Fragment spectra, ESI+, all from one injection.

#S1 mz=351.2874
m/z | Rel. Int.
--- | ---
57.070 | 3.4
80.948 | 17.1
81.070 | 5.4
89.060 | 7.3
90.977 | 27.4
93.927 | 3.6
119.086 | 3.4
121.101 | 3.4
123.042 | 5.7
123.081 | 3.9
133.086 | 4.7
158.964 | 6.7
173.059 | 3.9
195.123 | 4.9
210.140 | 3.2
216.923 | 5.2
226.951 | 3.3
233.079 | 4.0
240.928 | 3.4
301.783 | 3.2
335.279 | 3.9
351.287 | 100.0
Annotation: Tentative composition C20H40NaO3+. Retention time: 5.3 min.

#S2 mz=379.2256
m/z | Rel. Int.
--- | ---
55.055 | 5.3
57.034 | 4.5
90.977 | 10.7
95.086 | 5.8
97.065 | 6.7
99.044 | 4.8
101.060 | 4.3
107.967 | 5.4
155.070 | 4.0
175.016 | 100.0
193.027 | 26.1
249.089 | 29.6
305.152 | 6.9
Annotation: Small ions: 97.065 C6H9O+, 95.086 C7H11+, 55.055 C4H7+. Retention time: 5.3 min.

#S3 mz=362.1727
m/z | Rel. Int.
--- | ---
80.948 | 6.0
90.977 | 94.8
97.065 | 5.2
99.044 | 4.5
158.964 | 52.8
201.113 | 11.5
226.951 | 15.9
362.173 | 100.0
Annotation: Tentative composition C21H25NNaO3+. Another ion of the same compound would help confirm this. Much of the strong signal is not assigned to this ion. Retention time: 5.4 min.

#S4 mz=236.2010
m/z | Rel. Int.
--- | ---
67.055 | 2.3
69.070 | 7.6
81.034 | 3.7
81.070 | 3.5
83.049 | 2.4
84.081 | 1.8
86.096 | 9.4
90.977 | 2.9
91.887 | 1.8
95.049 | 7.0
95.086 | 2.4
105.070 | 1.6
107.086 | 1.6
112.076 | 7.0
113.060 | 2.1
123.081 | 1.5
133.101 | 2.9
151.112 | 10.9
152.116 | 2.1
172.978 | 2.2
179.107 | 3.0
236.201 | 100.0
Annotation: Probably FA 10:2 amide of piperidine, C15H25NO, as [M+H]+. Retention time: 5.5 min.
Peaks:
  67.055 = C5H7+
  69.070 = C5H9+
  81.034 = C5H5O+
  81.070 = C6H9+
  83.049 = C5H7O+
  84.081 = C5H10N+
  86.096 = C5H12N+
  95.049 = C6H7O+
  95.086 = C7H11+
  105.070 = C8H9+
  107.086 = C8H11+
  112.076 = C6H10NO+
  123.081 = C8H11O+
  133.101 = C10H13+
  151.112 = C10H15O+ (loss of C5H11N)
  236.201 = precursor

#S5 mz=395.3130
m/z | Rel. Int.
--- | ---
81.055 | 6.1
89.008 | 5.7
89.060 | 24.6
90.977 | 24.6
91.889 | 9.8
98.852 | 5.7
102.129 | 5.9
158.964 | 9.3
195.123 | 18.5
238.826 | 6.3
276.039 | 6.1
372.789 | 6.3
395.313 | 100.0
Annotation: Small ions: 102.129 C6H16N+, 89.060 C4H9O2+. Often a marker: 89.060 (polyethylene glycol unit); isomers are possible. Retention time: 6.9 min.
